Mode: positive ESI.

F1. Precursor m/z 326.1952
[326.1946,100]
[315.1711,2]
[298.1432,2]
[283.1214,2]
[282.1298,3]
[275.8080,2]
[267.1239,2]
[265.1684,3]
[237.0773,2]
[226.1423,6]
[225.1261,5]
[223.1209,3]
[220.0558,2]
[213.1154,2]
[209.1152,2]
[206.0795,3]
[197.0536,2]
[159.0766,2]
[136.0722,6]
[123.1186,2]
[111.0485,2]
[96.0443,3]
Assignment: Candidate ion formulas, none certain: C17H28NO5+ (score 0.25, explains 41%). Elutes at 69 s.

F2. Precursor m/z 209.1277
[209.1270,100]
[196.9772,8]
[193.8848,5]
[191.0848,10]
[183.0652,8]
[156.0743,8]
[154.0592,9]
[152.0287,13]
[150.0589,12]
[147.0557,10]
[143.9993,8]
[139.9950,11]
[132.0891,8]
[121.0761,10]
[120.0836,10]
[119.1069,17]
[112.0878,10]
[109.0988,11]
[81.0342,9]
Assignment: Best ion formula, uncertain: C11H17N2O2+. A better scan would help confirm this. Elutes at 71 s.

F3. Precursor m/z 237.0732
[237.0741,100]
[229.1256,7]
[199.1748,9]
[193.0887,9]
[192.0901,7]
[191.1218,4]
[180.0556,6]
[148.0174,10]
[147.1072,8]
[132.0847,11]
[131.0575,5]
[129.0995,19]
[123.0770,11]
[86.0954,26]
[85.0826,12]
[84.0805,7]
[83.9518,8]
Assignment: Low-mass fragments fit 86.0954 C5H12N+, 84.0805 C5H10N+. Possible markers: 86.0954 (leucine or isoleucine immonium), 84.0805 (lysine or pipecolate immonium). Elutes at 79 s.

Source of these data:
Species: Homo sapiens
MS platform: maXis
Study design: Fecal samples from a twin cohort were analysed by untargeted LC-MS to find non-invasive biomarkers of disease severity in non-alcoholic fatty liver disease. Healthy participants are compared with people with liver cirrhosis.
Material: feces
Clinical group: healthy
Extract: methanol-water (1:1)
Method: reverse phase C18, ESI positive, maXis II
Title: twin study
Tags: fecal, NAFLD, twins
